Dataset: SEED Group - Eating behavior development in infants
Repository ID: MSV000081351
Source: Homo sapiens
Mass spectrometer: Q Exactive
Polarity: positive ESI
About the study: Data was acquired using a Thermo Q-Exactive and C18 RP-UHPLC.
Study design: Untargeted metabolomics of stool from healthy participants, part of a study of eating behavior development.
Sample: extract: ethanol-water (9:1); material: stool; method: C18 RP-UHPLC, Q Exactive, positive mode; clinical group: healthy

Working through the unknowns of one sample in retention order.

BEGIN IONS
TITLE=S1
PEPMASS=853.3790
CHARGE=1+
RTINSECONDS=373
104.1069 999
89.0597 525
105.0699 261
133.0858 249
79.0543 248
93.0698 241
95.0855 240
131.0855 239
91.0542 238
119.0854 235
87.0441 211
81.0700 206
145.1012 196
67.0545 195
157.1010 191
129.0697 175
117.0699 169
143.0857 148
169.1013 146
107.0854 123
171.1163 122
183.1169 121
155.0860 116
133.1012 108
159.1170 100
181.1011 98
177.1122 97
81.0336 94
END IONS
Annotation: Fragments with one fitting formula: 171.1163 C13H15+, 169.1013 C13H13+, 159.1170 C12H15+, 157.1010 C12H13+, 155.0860 C12H11+, 145.1012 C11H13+, 143.0857 C11H11+, 131.0855 C10H11+, 129.0697 C10H9+, 119.0854 C9H11+, 117.0699 C9H9+, 107.0854 C8H11+, 105.0699 C8H9+, 104.1069 C5H14NO+, 95.0855 C7H11+, 93.0698 C7H9+, 91.0542 C7H7+, 89.0597 C4H9O2+, 87.0441 C4H7O2+, 81.0700 C6H9+, 81.0336 C5H5O+, 79.0543 C6H7+, 67.0545 C5H7+. Often a marker: 104.1069 (choline), 91.0542 (benzyl or tropylium), 89.0597 (polyethylene glycol unit); isomers are possible.

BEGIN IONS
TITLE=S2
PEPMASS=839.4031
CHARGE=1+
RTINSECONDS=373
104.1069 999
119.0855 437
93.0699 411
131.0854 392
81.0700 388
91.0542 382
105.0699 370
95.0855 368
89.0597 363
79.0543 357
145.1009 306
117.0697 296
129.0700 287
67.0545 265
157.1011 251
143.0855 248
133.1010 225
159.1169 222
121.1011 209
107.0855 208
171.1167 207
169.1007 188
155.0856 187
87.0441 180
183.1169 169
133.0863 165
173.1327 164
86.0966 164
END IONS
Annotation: Fragments with one fitting formula: 173.1327 C13H17+, 171.1167 C13H15+, 169.1007 C13H13+, 159.1169 C12H15+, 157.1011 C12H13+, 155.0856 C12H11+, 145.1009 C11H13+, 143.0855 C11H11+, 131.0854 C10H11+, 129.0700 C10H9+, 121.1011 C9H13+, 119.0855 C9H11+, 117.0697 C9H9+, 107.0855 C8H11+, 105.0699 C8H9+, 104.1069 C5H14NO+, 95.0855 C7H11+, 93.0699 C7H9+, 91.0542 C7H7+, 89.0597 C4H9O2+, 87.0441 C4H7O2+, 86.0966 C5H12N+, 81.0700 C6H9+, 79.0543 C6H7+, 67.0545 C5H7+. Often a marker: 104.1069 (choline), 91.0542 (benzyl or tropylium), 89.0597 (polyethylene glycol unit); isomers are possible.

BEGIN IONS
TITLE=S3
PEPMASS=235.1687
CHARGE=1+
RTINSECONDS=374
235.1692 999 precursor
179.1066 247 C11H15O2+ (*c1cc(C=O)cc(C(C)(C)C)c1O)
57.0703 175 C4H9+ (*C(C)(C)C)
123.0440 16 C7H7O2+ loss of C8H16
189.0429 15
180.1098 15
END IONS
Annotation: Likely 3,5-Ditert-butyl-4-hydroxybenzaldehyde, CC(C)(C)c1cc(C=O)cc(C(C)(C)C)c1O (C15H22O2, [M+H]+). (p = 0.88).
Structure candidates for C15H22O2 [M+H]+, most likely first: 3,5-Ditert-butyl-4-hydroxybenzaldehyde, CC(C)(C)c1cc(C=O)cc(C(C)(C)C)c1O, p=88%; 3,5-Di-tert-butylsalicylaldehyde, CC(C)(C)c1cc(C=O)c(O)c(C(C)(C)C)c1, p=6%; something else, p=6%

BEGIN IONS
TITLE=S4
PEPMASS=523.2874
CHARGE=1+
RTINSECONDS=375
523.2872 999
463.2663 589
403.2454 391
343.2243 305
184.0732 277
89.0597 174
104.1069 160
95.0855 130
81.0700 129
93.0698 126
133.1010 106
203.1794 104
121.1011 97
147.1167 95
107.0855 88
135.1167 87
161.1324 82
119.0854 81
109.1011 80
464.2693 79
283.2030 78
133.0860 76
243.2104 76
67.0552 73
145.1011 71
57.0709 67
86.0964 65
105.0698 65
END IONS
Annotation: Mass differences fit C2H4O2 to 463.2663, C6H12O6 to 343.2243. Fragments with one fitting formula: 161.1324 C12H17+, 147.1167 C11H15+, 145.1011 C11H13+, 135.1167 C10H15+, 121.1011 C9H13+, 119.0854 C9H11+, 109.1011 C8H13+, 107.0855 C8H11+, 105.0698 C8H9+, 104.1069 C5H14NO+, 95.0855 C7H11+, 93.0698 C7H9+, 89.0597 C4H9O2+, 86.0964 C5H12N+, 81.0700 C6H9+. Often a marker: 104.1069 (choline), 89.0597 (polyethylene glycol unit); isomers are possible.

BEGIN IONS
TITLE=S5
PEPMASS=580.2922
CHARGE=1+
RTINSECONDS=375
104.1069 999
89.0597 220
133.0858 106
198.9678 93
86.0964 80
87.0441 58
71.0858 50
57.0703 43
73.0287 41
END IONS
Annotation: Fragments with one fitting formula: 104.1069 C5H14NO+, 89.0597 C4H9O2+, 87.0441 C4H7O2+, 86.0964 C5H12N+, 71.0858 C5H11+. Often a marker: 104.1069 (choline), 89.0597 (polyethylene glycol unit); isomers are possible. Ranked ion formulas (unconfirmed): C28H47NNaO8S+ 0.12.

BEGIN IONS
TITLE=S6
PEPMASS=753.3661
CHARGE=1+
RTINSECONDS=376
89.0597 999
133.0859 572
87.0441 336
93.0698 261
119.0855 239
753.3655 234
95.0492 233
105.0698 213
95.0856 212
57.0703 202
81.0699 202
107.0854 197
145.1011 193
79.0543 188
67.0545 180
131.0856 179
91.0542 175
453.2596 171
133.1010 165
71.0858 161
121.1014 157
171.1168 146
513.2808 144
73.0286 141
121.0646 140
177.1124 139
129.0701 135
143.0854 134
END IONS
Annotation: Fragments with one fitting formula: 171.1168 C13H15+, 145.1011 C11H13+, 143.0854 C11H11+, 131.0856 C10H11+, 129.0701 C10H9+, 121.1014 C9H13+, 121.0646 C8H9O+, 119.0855 C9H11+, 107.0854 C8H11+, 105.0698 C8H9+, 95.0856 C7H11+, 95.0492 C6H7O+, 93.0698 C7H9+, 91.0542 C7H7+, 89.0597 C4H9O2+, 87.0441 C4H7O2+, 81.0699 C6H9+, 79.0543 C6H7+, 73.0286 C3H5O2+, 71.0858 C5H11+, 67.0545 C5H7+, 57.0703 C4H9+. Often a marker: 91.0542 (benzyl or tropylium), 89.0597 (polyethylene glycol unit); isomers are possible. Ranked ion formulas (unconfirmed): C42H57O10S+ 0.23; C36H58NaO15+ 0.13.

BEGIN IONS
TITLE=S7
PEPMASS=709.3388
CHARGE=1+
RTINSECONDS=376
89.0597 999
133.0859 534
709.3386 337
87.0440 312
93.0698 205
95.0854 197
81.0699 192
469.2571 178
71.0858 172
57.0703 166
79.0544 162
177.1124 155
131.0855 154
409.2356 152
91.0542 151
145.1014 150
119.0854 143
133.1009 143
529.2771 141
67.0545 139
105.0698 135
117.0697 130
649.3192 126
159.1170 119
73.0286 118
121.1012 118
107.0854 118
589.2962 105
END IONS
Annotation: Mass differences fit C2H4O2 to 649.3192, C6H12O6 to 529.2771. Fragments with one fitting formula: 159.1170 C12H15+, 145.1014 C11H13+, 131.0855 C10H11+, 121.1012 C9H13+, 119.0854 C9H11+, 117.0697 C9H9+, 107.0854 C8H11+, 105.0698 C8H9+, 95.0854 C7H11+, 93.0698 C7H9+, 91.0542 C7H7+, 89.0597 C4H9O2+, 87.0440 C4H7O2+, 81.0699 C6H9+, 79.0544 C6H7+, 73.0286 C3H5O2+, 71.0858 C5H11+, 67.0545 C5H7+, 57.0703 C4H9+. Often a marker: 91.0542 (benzyl or tropylium), 89.0597 (polyethylene glycol unit); isomers are possible. Ranked ion formulas (unconfirmed): C29H58O17P+ 0.14.

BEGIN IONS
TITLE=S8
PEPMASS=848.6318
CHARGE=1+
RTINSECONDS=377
59.0496 999 C3H7O+
117.0910 392 C6H13O2+
175.1329 135 C9H19O3+
57.0339 73 C3H5O+
115.0754 61 C6H11O2+
89.0597 47 C4H9O2+ (*COC(C)CO)
END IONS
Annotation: Likely CC(O)COC(C)COC(C)COC(C)COC(C)COC(C)COC(C)COC(C)COC(C)COC(C)COC(C)COC(C)COC(C)COC(C)CO (C42H86O15, [M+NH4]+). (p = 0.78).
Structure candidates for C42H86O15 [M+NH4]+, most likely first: CC(O)COC(C)COC(C)COC(C)COC(C)COC(C)COC(C)COC(C)COC(C)COC(C)COC(C)COC(C)COC(C)COC(C)CO, p=78%; something else, p=22%

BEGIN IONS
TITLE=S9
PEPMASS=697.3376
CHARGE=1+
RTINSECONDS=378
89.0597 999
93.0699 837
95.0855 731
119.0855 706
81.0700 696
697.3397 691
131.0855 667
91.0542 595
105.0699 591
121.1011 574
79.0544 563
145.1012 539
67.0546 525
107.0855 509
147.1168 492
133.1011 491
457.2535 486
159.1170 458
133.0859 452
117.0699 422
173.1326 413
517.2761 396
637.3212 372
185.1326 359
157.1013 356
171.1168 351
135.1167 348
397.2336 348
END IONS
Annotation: Mass differences fit C6H12O6 to 517.2761. Fragments with one fitting formula: 173.1326 C13H17+, 171.1168 C13H15+, 159.1170 C12H15+, 157.1013 C12H13+, 147.1168 C11H15+, 145.1012 C11H13+, 135.1167 C10H15+, 131.0855 C10H11+, 121.1011 C9H13+, 119.0855 C9H11+, 117.0699 C9H9+, 107.0855 C8H11+, 105.0699 C8H9+, 95.0855 C7H11+, 93.0699 C7H9+, 91.0542 C7H7+, 89.0597 C4H9O2+, 81.0700 C6H9+, 79.0544 C6H7+, 67.0546 C5H7+. Often a marker: 91.0542 (benzyl or tropylium), 89.0597 (polyethylene glycol unit); isomers are possible. Ranked ion formulas (unconfirmed): C30H53N2O16+ 0.31; C42H49O9+ 0.28.

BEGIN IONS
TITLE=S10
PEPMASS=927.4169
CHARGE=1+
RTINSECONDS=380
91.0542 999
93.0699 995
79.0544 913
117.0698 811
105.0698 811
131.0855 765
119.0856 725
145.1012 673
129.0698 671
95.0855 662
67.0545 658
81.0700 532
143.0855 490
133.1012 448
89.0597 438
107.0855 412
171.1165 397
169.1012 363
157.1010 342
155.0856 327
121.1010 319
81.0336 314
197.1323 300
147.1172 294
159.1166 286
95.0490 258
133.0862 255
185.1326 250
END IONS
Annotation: Fragments with one fitting formula: 171.1165 C13H15+, 169.1012 C13H13+, 159.1166 C12H15+, 157.1010 C12H13+, 155.0856 C12H11+, 147.1172 C11H15+, 145.1012 C11H13+, 143.0855 C11H11+, 131.0855 C10H11+, 129.0698 C10H9+, 121.1010 C9H13+, 119.0856 C9H11+, 117.0698 C9H9+, 107.0855 C8H11+, 105.0698 C8H9+, 95.0855 C7H11+, 95.0490 C6H7O+, 93.0699 C7H9+, 91.0542 C7H7+, 89.0597 C4H9O2+, 81.0700 C6H9+, 81.0336 C5H5O+, 79.0544 C6H7+, 67.0545 C5H7+. Often a marker: 91.0542 (benzyl or tropylium), 89.0597 (polyethylene glycol unit); isomers are possible.

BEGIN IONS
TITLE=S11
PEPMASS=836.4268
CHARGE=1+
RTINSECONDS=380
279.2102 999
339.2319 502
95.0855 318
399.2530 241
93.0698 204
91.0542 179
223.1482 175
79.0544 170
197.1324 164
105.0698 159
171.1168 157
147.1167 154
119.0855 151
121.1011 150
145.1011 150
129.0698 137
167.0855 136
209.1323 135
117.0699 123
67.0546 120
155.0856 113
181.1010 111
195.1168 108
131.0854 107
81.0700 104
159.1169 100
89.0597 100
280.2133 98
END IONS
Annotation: Fragments with one fitting formula: 171.1168 C13H15+, 159.1169 C12H15+, 155.0856 C12H11+, 147.1167 C11H15+, 145.1011 C11H13+, 131.0854 C10H11+, 129.0698 C10H9+, 121.1011 C9H13+, 119.0855 C9H11+, 117.0699 C9H9+, 105.0698 C8H9+, 95.0855 C7H11+, 93.0698 C7H9+, 91.0542 C7H7+, 89.0597 C4H9O2+, 81.0700 C6H9+, 79.0544 C6H7+, 67.0546 C5H7+. Often a marker: 91.0542 (benzyl or tropylium); isomers are possible.

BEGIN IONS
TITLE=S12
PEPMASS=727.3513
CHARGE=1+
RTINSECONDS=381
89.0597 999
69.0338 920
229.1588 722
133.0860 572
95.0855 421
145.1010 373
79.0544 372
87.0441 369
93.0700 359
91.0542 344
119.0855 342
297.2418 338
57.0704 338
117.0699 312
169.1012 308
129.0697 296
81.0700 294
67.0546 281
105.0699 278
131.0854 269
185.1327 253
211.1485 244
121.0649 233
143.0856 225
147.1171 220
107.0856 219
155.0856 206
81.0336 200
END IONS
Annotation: Fragments with one fitting formula: 169.1012 C13H13+, 155.0856 C12H11+, 147.1171 C11H15+, 145.1010 C11H13+, 143.0856 C11H11+, 131.0854 C10H11+, 129.0697 C10H9+, 121.0649 C8H9O+, 119.0855 C9H11+, 117.0699 C9H9+, 107.0856 C8H11+, 105.0699 C8H9+, 95.0855 C7H11+, 93.0700 C7H9+, 91.0542 C7H7+, 89.0597 C4H9O2+, 87.0441 C4H7O2+, 81.0700 C6H9+, 81.0336 C5H5O+, 79.0544 C6H7+, 69.0338 C4H5O+, 67.0546 C5H7+, 57.0704 C4H9+. Often a marker: 91.0542 (benzyl or tropylium), 89.0597 (polyethylene glycol unit); isomers are possible. Ranked ion formulas (unconfirmed): C36H55O15+ 0.37.

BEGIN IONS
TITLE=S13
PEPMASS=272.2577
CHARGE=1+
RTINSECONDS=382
230.2478 999 C14H32NO+ loss of C2H2O
272.2580 391 precursor
212.2372 138 C14H30N+ loss of C2H4O2
254.2475 124 C16H32NO+ loss of H2O
62.0604 123 C2H8NO+
87.0441 80 C4H7O2+ loss of C12H27N
231.2509 76
57.0703 62 C4H9+
85.0285 45 C4H5O2+ loss of C12H29N
71.0858 40 C5H11+
END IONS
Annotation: Tentatively N-dodecyl-N-(2-hydroxyethyl)acetamide, CCCCCCCCCCCCN(CCO)C(C)=O or a related isomer (C16H33NO2, [M+H]+). Class: Carboxylic acids and derivatives. (p = 0.68).
Structure candidates for C16H33NO2 [M+H]+, most likely first: N-dodecyl-N-(2-hydroxyethyl)acetamide, CCCCCCCCCCCCN(CCO)C(C)=O, p=68%; something else, p=32%

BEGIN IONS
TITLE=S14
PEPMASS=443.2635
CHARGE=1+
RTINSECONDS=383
203.1795 999 C15H23+
147.1168 442 C11H15+
119.0855 348 C9H11+
133.1011 275
105.0699 251 C8H9+
91.0542 202 C7H7+
95.0855 177 C7H11+
161.1326 167 C12H17+
69.0702 141 C5H9+
81.0700 130 C6H9+
67.0546 107 C5H7+
55.0547 99 C4H7+
109.1012 94 C8H13+
107.0855 83 C8H11+
85.0285 82 C4H5O2+
93.0699 78 C7H9+
79.0544 71 C6H7+
121.1011 67 C9H13+
204.1826 61
57.0703 55 C4H9+
175.1483 43 C13H19+
83.0856 41 C6H11+
END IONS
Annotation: Ion C23H39O8+, likely [M+H]+ of C23H38O8; structure open. (p = 0.78).
Structure candidates for C23H38O8 [M+H]+, most likely first: Cochliobolin E, CC(=O)OCC1C2C(COC3OC(CO)C(O)C(O)C3O)=C(C)C1(C)CCC2C(C)C, p=20%; something else, p=80%

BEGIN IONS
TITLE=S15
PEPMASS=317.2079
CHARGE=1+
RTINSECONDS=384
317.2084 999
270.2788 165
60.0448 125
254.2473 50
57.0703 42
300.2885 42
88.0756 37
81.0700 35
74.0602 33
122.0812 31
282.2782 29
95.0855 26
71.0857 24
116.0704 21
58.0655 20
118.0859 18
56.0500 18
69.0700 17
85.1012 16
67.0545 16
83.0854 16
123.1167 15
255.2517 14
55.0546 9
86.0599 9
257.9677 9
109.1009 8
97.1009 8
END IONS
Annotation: The ion is C18H30NaO3+. This ion alone may not settle the call.

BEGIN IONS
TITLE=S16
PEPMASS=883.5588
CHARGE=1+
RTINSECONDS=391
883.5608 999 precursor
89.0597 335 C4H9O2+
133.0859 174
227.2010 149 C14H27O2+
228.2040 144
87.0440 120 C4H7O2+
229.2064 101
683.3853 64 C30H60NaO15+
71.0858 31 C5H11+
81.0701 29 C6H9+
177.1119 28 C8H17O4+
103.0389 28 C4H7O3+
90.0630 27
134.0892 25
91.0541 25 C7H7+
85.1013 24 C6H13+
131.0703 24 C6H11O3+
73.0285 24 C3H5O2+
121.0649 23 C8H9O+
93.0700 22 C7H9+
105.0701 22 C8H9+
79.0544 21 C6H7+
57.0704 21 C4H9+
73.0650 20 C4H9O+
95.0489 20 C6H7O+
447.3487 18 C28H47O4+
67.0545 18 C5H7+
81.0335 17 C5H5O+
END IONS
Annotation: Tentatively CCCCCCCCCCCC(=O)OCCOCCOCCOCCOCCOCCOCCOCCOCCOCCOCCOCCOCCOCCOCCO or a related isomer (C42H84O17, [M+Na]+). (p = 0.69).
Structure candidates for C42H84O17 [M+Na]+, most likely first: CCCCCCCCCCCC(=O)OCCOCCOCCOCCOCCOCCOCCOCCOCCOCCOCCOCCOCCOCCOCCO, p=69%; something else, p=31%

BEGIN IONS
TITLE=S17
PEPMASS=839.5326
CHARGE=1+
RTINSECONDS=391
839.5334 999 precursor
89.0596 142 C4H9O2+
227.2003 86 C14H27O2+
639.3555 76 C28H56NaO14+
133.0860 72
228.2050 70
229.2072 67
87.0441 60 C4H7O2+
71.0857 42 C5H11+
103.0388 21 C4H7O3+
57.0705 18 C4H9+
85.1013 17 C6H13+
90.0633 14
121.0649 13 C8H9O+
73.0651 13 C4H9O+
529.0777 12
740.6416 11
199.1261 11
223.1714 10
END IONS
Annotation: Tentatively CCCCCCCCCCCC(=O)OCCOCCOCCOCCOCCOCCOCCOCCOCCOCCOCCOCCOCCOCCO or a related isomer (C40H80O16, [M+Na]+). (p = 0.59).
Structure candidates for C40H80O16 [M+Na]+, most likely first: CCCCCCCCCCCC(=O)OCCOCCOCCOCCOCCOCCOCCOCCOCCOCCOCCOCCOCCOCCO, p=59%; something else, p=41%

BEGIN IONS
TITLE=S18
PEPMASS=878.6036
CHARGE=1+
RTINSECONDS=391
227.2005 999 C14H27O2+
89.0597 264 C4H9O2+
133.0858 139
228.2038 65
87.0440 44 C4H7O2+
END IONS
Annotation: Likely CCCCCCCCCCCC(=O)OCCOCCOCCOCCOCCOCCOCCOCCOCCOCCOCCOCCOCCOCCOCCO or a close isomer (C42H84O17, [M+NH4]+). Class: Fatty Acyls. (p = 0.75).
Structure candidates for C42H84O17 [M+NH4]+, most likely first: CCCCCCCCCCCC(=O)OCCOCCOCCOCCOCCOCCOCCOCCOCCOCCOCCOCCOCCOCCOCCO, p=75%; something else, p=25%

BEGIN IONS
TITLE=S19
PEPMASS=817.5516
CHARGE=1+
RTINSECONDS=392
227.2006 999 C14H27O2+
89.0597 237 C4H9O2+
133.0859 120
228.2039 72
87.0441 49 C4H7O2+
END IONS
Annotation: Tentatively CCCCCCCCCCCC(=O)OCCOCCOCCOCCOCCOCCOCCOCCOCCOCCOCCOCCOCCOCCO or a related isomer (C40H80O16, [M+H]+). (p = 0.66).
Structure candidates for C40H80O16 [M+H]+, most likely first: CCCCCCCCCCCC(=O)OCCOCCOCCOCCOCCOCCOCCOCCOCCOCCOCCOCCOCCOCCO, p=66%; something else, p=34%
